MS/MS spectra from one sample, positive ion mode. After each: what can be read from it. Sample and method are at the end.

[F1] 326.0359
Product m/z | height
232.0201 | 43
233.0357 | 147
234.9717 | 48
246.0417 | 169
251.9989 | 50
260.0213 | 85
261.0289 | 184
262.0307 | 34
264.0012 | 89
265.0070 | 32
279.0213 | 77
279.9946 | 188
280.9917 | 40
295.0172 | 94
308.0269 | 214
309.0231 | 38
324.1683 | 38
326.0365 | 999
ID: Likely Urothion, CSc1c(C(O)CO)sc2nc3nc(N)[nH]c(=O)c3nc12 (C11H11N5O3S2, [M+H]+). Retention time: 112 s.
Peaks: m/z 232.0201 C7H10N3O2S2+; m/z 246.0417 C10H8N5OS+; m/z 251.9989 C8H6N5OS2+; m/z 260.0213 C10H6N5O2S+; m/z 279.9946 C9H6N5O2S2+; m/z 308.0269 C11H10N5O2S2+; m/z 326.0365 C11H12N5O3S2+ precursor
Chance of each structure for C11H11N5O3S2 [M+H]+: Urothion, CSc1c(C(O)CO)sc2nc3nc(N)[nH]c(=O)c3nc12: 75%; none of these: 25%

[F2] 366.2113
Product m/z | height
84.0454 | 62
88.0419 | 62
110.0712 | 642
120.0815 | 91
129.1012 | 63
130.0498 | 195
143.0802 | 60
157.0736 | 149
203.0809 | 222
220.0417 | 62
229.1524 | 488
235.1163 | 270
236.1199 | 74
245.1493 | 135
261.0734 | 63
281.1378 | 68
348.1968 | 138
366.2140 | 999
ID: Tentative composition C17H28N5O4+. Retention time: 114 s.
Peaks: m/z 84.0454 C4H6NO+; m/z 110.0712 C5H8N3+; m/z 120.0815 C8H10N+; m/z 129.1012 C6H13N2O+; m/z 130.0498 C5H8NO3+; m/z 143.0802 C6H11N2O2+; m/z 157.0736 C10H9N2+; m/z 203.0809 C11H11N2O2+; m/z 229.1524 C11H21N2O3+; m/z 235.1163 C11H15N4O2+; m/z 245.1493 C11H21N2O4+; m/z 281.1378 C16H17N4O+; m/z 366.2140 C17H28N5O4+ precursor
Chance of each structure for C17H27N5O4 [M+H]+: CC(C)CC(NC(=O)C1CCCN1C(=O)C(N)Cc1cnc[nH]1)C(=O)O: 16%; CCC(C)C(NC(=O)C1CCCN1C(=O)C(N)Cc1cnc[nH]1)C(=O)O: 9%; COC(=O)C(NC(=O)C1CCCN1C(=O)C(N)Cc1cnc[nH]1)C(C)C (in silico): 5%; none of these: 70%

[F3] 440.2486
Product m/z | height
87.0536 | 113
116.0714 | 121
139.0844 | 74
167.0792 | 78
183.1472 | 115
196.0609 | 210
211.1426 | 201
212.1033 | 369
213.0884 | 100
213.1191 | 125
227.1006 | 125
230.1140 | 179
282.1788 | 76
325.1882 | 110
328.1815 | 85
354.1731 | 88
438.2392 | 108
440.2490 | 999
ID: Ion C20H34N5O6+, likely [M+H]+ of C20H33N5O6; structure open. This scan alone may not settle the call. Retention time: 114 s.
Peaks: m/z 116.0714 C5H10NO2+; m/z 183.1472 C10H19N2O+; m/z 211.1426 C11H19N2O2+; m/z 213.1191 C5H17N4O5+; m/z 227.1006 C10H15N2O4+; m/z 282.1788 C14H24N3O3+; m/z 354.1731 C15H24N5O5+; m/z 440.2490 C20H34N5O6+ precursor

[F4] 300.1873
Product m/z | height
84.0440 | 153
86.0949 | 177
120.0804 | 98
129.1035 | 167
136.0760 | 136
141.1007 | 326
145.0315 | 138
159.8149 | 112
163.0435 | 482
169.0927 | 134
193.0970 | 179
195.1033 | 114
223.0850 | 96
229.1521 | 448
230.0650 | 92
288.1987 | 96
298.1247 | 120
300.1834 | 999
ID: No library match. No confident formula. By mass alone: 86.0949 C5H12N+, 84.0440 C4H6NO+. Often a marker: 86.0949 (leucine or isoleucine immonium), 84.0440 (glutamate or glutamine fragment); isomers are possible. Retention time: 115 s.

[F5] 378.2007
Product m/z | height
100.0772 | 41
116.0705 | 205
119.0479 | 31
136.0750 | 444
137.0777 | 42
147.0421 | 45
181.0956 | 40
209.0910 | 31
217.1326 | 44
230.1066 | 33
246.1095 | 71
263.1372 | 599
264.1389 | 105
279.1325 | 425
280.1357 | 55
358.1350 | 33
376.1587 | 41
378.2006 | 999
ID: Tentatively Val-Tyr-Pro, CC(C)C(N)C(=O)NC(Cc1ccc(O)cc1)C(=O)N1CCCC1C(=O)O or a related isomer (C19H27N3O5, [M+H]+). Likely class: Carboxylic acids and derivatives. Retention time: 117 s.
Peaks: m/z 116.0705 C5H10NO2+; m/z 119.0479 C8H7O+; m/z 136.0750 C8H10NO+; m/z 147.0421 C9H7O2+; m/z 181.0956 C9H13N2O2+; m/z 209.0910 C10H13N2O3+; m/z 217.1326 C13H17N2O+; m/z 246.1095 C14H16NO3+; m/z 263.1372 C14H19N2O3+; m/z 279.1325 C14H19N2O4+; m/z 378.2006 C19H28N3O5+ precursor
Chance of each structure for C19H27N3O5 [M+H]+: Val-Tyr-Pro, CC(C)C(N)C(=O)NC(Cc1ccc(O)cc1)C(=O)N1CCCC1C(=O)O: 13%; NCCCCC(=O)NC(Cc1ccc(O)cc1)C(=O)N1CCCC1C(=O)O (in silico): 11%; Tyr-Val-Pro, CC(C)C(NC(=O)C(N)Cc1ccc(O)cc1)C(=O)N1CCCC1C(=O)O: 7%; none of these: 69%

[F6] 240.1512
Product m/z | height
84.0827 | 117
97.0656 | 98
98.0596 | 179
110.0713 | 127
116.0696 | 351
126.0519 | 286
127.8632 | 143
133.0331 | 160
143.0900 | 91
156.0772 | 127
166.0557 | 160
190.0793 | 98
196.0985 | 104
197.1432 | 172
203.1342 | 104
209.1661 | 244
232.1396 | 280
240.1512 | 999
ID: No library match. No confident formula. Retention time: 118 s.

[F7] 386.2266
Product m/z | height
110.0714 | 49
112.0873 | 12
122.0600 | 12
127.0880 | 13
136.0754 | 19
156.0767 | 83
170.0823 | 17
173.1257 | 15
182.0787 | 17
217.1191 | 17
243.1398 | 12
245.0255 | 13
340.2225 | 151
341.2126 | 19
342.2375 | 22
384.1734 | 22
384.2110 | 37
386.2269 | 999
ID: Tentative composition C18H32N3O6+. Retention time: 118 s.
Peaks: m/z 110.0714 C5H8N3+; m/z 112.0873 C5H10N3+; m/z 122.0600 C7H8NO+; m/z 136.0754 C8H10NO+; m/z 156.0767 C6H10N3O2+; m/z 173.1257 C8H17N2O2+; m/z 182.0787 C9H12NO3+; m/z 217.1191 C9H17N2O4+; m/z 340.2225 C17H30N3O4+; m/z 342.2375 C17H32N3O4+; m/z 386.2269 C18H32N3O6+ precursor

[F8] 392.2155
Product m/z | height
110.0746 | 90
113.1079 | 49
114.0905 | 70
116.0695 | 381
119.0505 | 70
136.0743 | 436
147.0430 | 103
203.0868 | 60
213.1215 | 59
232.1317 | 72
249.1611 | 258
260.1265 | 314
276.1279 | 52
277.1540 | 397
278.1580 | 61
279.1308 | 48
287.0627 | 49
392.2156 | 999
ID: Tentatively Leu-Tyr-Pro, CC(C)CC(N)C(=O)NC(Cc1ccc(O)cc1)C(=O)N1CCCC1C(=O)O or a related isomer (C20H29N3O5, [M+H]+). Likely class: Carboxylic acids and derivatives. Retention time: 121 s.
Peaks: m/z 113.1079 C6H13N2+; m/z 114.0905 C6H12NO+; m/z 116.0695 C5H10NO2+; m/z 136.0743 C8H10NO+; m/z 147.0430 C9H7O2+; m/z 213.1215 C10H17N2O3+; m/z 232.1317 C14H18NO2+; m/z 249.1611 C19H21+; m/z 260.1265 C15H18NO3+; m/z 277.1540 C15H21N2O3+; m/z 279.1308 C14H19N2O4+; m/z 392.2156 C20H30N3O5+ precursor
Chance of each structure for C20H29N3O5 [M+H]+: Leu-Tyr-Pro, CC(C)CC(N)C(=O)NC(Cc1ccc(O)cc1)C(=O)N1CCCC1C(=O)O: 8%; Ile-Tyr-Pro, CCC(C)C(N)C(=O)NC(Cc1ccc(O)cc1)C(=O)N1CCCC1C(=O)O: 5%; Tyr-Ile-Pro, CCC(C)C(NC(=O)C(N)Cc1ccc(O)cc1)C(=O)N1CCCC1C(=O)O: 4%; Tyr-Leu-Pro, CC(C)CC(NC(=O)C(N)Cc1ccc(O)cc1)C(=O)N1CCCC1C(=O)O: 4%; NCCCCCC(=O)NC(Cc1ccc(O)cc1)C(=O)N1CCCC1C(=O)O (in silico): 3%; none of these: 76%

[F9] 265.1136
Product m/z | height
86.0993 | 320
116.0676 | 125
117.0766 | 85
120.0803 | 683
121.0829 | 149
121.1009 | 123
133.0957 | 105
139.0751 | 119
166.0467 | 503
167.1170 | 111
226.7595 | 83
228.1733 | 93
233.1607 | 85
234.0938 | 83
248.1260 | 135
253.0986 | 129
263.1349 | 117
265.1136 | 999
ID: Tentative composition C11H18N2NaO4+. Another ion of the same compound would help confirm this. Retention time: 121 s.
Peaks: m/z 120.0803 C8H10N+; m/z 121.1009 C9H13+; m/z 133.0957 C5H13N2O2+; m/z 139.0751 C8H11O2+; m/z 166.0467 C6H9NNaO3+; m/z 167.1170 C9H15N2O+; m/z 265.1136 C11H18N2NaO4+ precursor

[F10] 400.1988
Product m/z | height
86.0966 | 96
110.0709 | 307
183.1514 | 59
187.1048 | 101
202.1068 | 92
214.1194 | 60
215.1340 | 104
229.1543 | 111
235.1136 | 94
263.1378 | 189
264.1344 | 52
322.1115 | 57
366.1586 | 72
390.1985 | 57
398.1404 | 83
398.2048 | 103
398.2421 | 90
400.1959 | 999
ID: Tentative composition C20H26N5O4+. This scan alone may not settle the call. Retention time: 121 s.
Peaks: m/z 86.0966 C5H12N+; m/z 110.0709 C5H8N3+; m/z 229.1543 C11H21N2O3+; m/z 263.1378 C14H19N2O3+; m/z 400.1959 C20H26N5O4+ precursor
Chance of each structure for C20H25N5O4 [M+H]+: NC(Cc1cnc[nH]1)C(=O)N1CCCC1C(=O)NC(Cc1ccccc1)C(=O)O: 14%; none of these: 86%

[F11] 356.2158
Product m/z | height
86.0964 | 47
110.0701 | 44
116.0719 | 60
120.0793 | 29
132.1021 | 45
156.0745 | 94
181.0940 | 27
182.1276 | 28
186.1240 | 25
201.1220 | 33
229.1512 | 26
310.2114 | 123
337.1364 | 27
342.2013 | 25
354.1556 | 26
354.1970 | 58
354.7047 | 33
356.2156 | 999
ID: Tentative composition C17H30N3O5+. This scan alone may not settle the call. Retention time: 122 s.
Peaks: m/z 86.0964 C5H12N+; m/z 110.0701 C5H8N3+; m/z 120.0793 C8H10N+; m/z 132.1021 C6H14NO2+; m/z 156.0745 C6H10N3O2+; m/z 182.1276 C9H16N3O+; m/z 201.1220 C9H17N2O3+; m/z 229.1512 C11H21N2O3+; m/z 310.2114 C16H28N3O3+; m/z 342.2013 C16H28N3O5+; m/z 356.2156 C17H30N3O5+ precursor

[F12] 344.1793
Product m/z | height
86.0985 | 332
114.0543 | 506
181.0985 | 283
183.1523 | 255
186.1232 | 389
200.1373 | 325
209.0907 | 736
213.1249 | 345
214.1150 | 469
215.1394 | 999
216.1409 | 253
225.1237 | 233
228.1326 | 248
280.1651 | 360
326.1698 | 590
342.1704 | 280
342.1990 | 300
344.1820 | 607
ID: Tentative composition C15H26N3O6+. This scan alone may not settle the call. Retention time: 122 s.
Peaks: m/z 114.0543 C5H8NO2+; m/z 181.0985 C14H13+; m/z 186.1232 C8H16N3O2+; m/z 200.1373 C9H18N3O2+; m/z 209.0907 C10H13N2O3+; m/z 215.1394 C10H19N2O3+; m/z 225.1237 C11H17N2O3+; m/z 228.1326 C10H18N3O3+; m/z 280.1651 C14H22N3O3+; m/z 326.1698 C15H24N3O5+; m/z 344.1820 C15H26N3O6+ precursor

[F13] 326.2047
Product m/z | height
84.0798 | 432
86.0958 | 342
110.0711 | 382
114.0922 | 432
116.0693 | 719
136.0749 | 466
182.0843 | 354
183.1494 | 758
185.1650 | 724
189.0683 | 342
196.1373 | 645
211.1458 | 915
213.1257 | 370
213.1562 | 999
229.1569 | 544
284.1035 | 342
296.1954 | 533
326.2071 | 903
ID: Tentative composition C16H28N3O4+. This scan alone may not settle the call. Retention time: 122 s.
Peaks: m/z 84.0798 C5H10N+; m/z 86.0958 C5H12N+; m/z 110.0711 C5H8N3+; m/z 114.0922 C6H12NO+; m/z 116.0693 C5H10NO2+; m/z 136.0749 C8H10NO+; m/z 183.1494 C10H19N2O+; m/z 185.1650 C10H21N2O+; m/z 213.1257 C15H17O+; m/z 296.1954 C15H26N3O3+; m/z 326.2071 C16H28N3O4+ precursor
Chance of each structure for C16H27N3O4 [M+H]+: Ile-Pro-Pro, CCC(C)C(N)C(=O)N1CCCC1C(=O)N1CCCC1C(=O)O: 24%; Leu-Pro-Pro, CC(C)CC(N)C(=O)N1CCCC1C(=O)N1CCCC1C(=O)O: 21%; none of these: 55%

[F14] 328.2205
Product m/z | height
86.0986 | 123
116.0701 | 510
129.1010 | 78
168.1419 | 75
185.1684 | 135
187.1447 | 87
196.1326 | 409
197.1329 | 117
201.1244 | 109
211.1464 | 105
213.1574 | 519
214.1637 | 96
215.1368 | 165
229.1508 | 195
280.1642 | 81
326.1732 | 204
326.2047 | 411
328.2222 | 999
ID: Tentatively Ile-Val-Pro, CCC(C)C(N)C(=O)NC(C(=O)N1CCCC1C(=O)O)C(C)C or a related isomer (C16H29N3O4, [M+H]+). Retention time: 123 s.
Peaks: m/z 116.0701 C5H10NO2+; m/z 129.1010 C6H13N2O+; m/z 187.1447 C9H19N2O2+; m/z 196.1326 C11H18NO2+; m/z 197.1329 C15H17+; m/z 201.1244 C14H17O+; m/z 213.1574 C11H21N2O2+; m/z 215.1368 C10H19N2O3+; m/z 280.1642 C14H22N3O3+; m/z 328.2222 C16H30N3O4+ precursor
Chance of each structure for C16H29N3O4 [M+H]+: Leu-Val-Pro, CC(C)CC(N)C(=O)NC(C(=O)N1CCCC1C(=O)O)C(C)C: 6%; Ile-Val-Pro, CCC(C)C(N)C(=O)NC(C(=O)N1CCCC1C(=O)O)C(C)C: 6%; none of these: 88%

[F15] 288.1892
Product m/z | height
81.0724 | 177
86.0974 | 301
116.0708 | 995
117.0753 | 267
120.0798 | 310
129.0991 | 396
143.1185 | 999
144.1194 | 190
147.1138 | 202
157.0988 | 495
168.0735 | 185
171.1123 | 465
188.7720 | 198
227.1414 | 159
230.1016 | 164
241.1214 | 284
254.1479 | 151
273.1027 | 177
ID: Ion C13H26N3O4+, likely [M+H]+ of C13H25N3O4; structure open. This scan alone may not settle the call. Retention time: 123 s.
Peaks: m/z 86.0974 C5H12N+; m/z 116.0708 C5H10NO2+; m/z 120.0798 C8H10N+; m/z 143.1185 C7H15N2O+; m/z 157.0988 C12H13+; m/z 171.1123 C8H15N2O2+; m/z 254.1479 C12H20N3O3+
Chance of each structure for C13H25N3O4 [M+H]+: Gly-Ile-Val, CCC(C)C(NC(=O)CN)C(=O)NC(C(=O)O)C(C)C: 14%; Gly-Leu-Val, CC(C)CC(NC(=O)CN)C(=O)NC(C(=O)O)C(C)C: 6%; Gly-Val-Ile, CCC(C)C(NC(=O)C(NC(=O)CN)C(C)C)C(=O)O: 4%; none of these: 76%

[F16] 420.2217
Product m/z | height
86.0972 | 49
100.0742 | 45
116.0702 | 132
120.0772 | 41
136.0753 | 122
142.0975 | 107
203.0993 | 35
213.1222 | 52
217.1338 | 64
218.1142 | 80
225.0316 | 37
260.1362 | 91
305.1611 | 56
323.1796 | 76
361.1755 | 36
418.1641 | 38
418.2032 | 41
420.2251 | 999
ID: Ion C20H30N5O5+, likely [M+H]+ of C20H29N5O5; structure open. This scan alone may not settle the call. Retention time: 125 s.
Peaks: m/z 86.0972 C5H12N+; m/z 100.0742 C5H10NO+; m/z 116.0702 C5H10NO2+; m/z 136.0753 C8H10NO+; m/z 142.0975 C6H12N3O+; m/z 213.1222 C10H17N2O3+; m/z 217.1338 C13H17N2O+; m/z 361.1755 C19H25N2O5+; m/z 420.2251 C20H30N5O5+ precursor
Chance of each structure for C20H29N5O5 [M+H]+: NC(N)=NCCCCC(=O)NC(Cc1ccc(O)cc1)C(=O)N1CCCC1C(=O)O (in silico): 16%; none of these: 84%

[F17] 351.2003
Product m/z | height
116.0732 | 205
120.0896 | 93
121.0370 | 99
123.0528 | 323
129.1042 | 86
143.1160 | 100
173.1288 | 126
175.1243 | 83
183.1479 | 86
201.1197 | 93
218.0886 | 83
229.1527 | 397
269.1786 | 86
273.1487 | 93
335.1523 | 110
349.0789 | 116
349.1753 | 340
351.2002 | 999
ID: Tentative composition C17H27N4O4+. This scan alone may not settle the call. Retention time: 125 s.

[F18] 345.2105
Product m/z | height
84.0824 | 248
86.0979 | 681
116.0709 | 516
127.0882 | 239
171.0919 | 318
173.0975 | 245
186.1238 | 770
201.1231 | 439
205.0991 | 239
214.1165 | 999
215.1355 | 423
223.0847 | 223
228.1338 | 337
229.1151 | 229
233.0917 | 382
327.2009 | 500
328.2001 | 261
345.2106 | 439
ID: Ion C15H29N4O5+, likely [M+H]+ of C15H28N4O5; structure open. This scan alone may not settle the call. Retention time: 127 s.
Peaks: m/z 116.0709 C5H10NO2+; m/z 171.0919 C11H11N2+; m/z 201.1231 C9H17N2O3+; m/z 214.1165 C9H16N3O3+; m/z 228.1338 C10H18N3O3+; m/z 229.1151 C10H17N2O4+; m/z 327.2009 C15H27N4O4+; m/z 345.2106 C15H29N4O5+ precursor
Chance of each structure for C15H28N4O5 [M+H]+: Asn-Val-Ile, CCC(C)C(NC(=O)C(NC(=O)C(N)CC(N)=O)C(C)C)C(=O)O: 6%; Val-Asn-Leu, CC(C)CC(NC(=O)C(CC(N)=O)NC(=O)C(N)C(C)C)C(=O)O: 4%; Asn-Val-Leu, CC(C)CC(NC(=O)C(NC(=O)C(N)CC(N)=O)C(C)C)C(=O)O: 3%; none of these: 87%

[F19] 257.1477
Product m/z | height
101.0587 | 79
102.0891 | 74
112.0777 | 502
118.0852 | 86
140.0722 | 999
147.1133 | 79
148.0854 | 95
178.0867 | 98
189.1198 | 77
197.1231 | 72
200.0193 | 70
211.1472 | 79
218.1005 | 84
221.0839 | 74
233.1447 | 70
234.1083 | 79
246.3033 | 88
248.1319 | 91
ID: Tentative composition C12H21N2O4+. Some main peaks are unassigned, so the spectrum may be mixed. Retention time: 129 s.

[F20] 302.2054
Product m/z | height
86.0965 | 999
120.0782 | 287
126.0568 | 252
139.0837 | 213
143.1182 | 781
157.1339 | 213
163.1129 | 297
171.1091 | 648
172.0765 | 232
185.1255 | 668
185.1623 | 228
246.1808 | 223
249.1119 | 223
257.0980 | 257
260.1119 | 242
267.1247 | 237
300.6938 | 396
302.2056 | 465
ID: Ion formula C14H28N3O4+; adduct and structure open. This scan alone may not settle the call. Retention time: 130 s.

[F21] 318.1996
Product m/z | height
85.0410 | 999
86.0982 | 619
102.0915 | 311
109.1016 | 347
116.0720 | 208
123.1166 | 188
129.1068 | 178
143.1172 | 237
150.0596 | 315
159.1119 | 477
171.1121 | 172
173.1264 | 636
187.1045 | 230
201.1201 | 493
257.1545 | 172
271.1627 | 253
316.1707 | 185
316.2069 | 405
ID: Ion formula C14H28N3O5+; adduct and structure open. This scan alone may not settle the call. Retention time: 130 s.

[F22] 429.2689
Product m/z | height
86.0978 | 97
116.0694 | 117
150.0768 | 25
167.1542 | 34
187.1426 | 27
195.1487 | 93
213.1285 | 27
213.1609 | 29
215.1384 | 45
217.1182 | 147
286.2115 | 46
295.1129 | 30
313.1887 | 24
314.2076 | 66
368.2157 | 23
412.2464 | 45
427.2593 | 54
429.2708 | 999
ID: Ion C20H37N4O6+, likely [M+H]+ of C20H36N4O6; structure open. Likely class: Polypeptides. This scan alone may not settle the call. Retention time: 130 s.
Peaks: m/z 116.0694 C5H10NO2+; m/z 167.1542 C10H19N2+; m/z 187.1426 C9H19N2O2+; m/z 195.1487 C11H19N2O+; m/z 213.1609 C16H21+; m/z 215.1384 C10H19N2O3+; m/z 217.1182 C9H17N2O4+; m/z 286.2115 C14H28N3O3+; m/z 313.1887 C19H25N2O2+; m/z 314.2076 C15H28N3O4+; m/z 368.2157 C18H30N3O5+; m/z 429.2708 C20H37N4O6+ precursor

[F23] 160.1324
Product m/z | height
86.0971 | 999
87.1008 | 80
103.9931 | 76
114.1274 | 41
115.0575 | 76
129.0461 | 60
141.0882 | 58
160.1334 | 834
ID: Ion formula C8H18NO2+; adduct and structure open. This scan alone may not settle the call. Retention time: 130 s.
Peaks: m/z 86.0971 C5H12N+; m/z 114.1274 C7H16N+; m/z 160.1334 C8H18NO2+ precursor

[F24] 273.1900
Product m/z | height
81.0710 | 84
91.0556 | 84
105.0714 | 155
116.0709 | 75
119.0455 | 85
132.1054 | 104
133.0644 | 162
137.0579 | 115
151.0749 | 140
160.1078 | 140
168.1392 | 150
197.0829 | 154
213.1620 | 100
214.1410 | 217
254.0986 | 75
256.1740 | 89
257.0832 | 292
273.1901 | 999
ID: Ion formula C12H25N4O3+; adduct and structure open. This scan alone may not settle the call. Retention time: 131 s.

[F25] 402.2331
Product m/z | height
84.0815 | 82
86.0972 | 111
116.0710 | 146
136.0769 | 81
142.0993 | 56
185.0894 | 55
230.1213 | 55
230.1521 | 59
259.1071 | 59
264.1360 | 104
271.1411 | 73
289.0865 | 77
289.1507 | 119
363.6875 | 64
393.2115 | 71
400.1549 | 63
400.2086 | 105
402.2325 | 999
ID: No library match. No confident formula. By mass alone: 116.0710 C5H10NO2+, 86.0972 C5H12N+, 84.0815 C5H10N+. Often a marker: 86.0972 (leucine or isoleucine immonium), 84.0815 (lysine or pipecolate immonium); isomers are possible. Retention time: 132 s.

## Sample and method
Organism or sample type: Mus musculus
Instrument: maXis
Method: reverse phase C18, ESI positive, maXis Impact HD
Extract: ethanol-water (9:1)
Antibiotics: none
Treatment: high-fat diet
Time: 5 months
Health: FVB, NASH driven HCC, no IgA
Material: feces
Genotype: Iga knockout
Strain: FVB
Data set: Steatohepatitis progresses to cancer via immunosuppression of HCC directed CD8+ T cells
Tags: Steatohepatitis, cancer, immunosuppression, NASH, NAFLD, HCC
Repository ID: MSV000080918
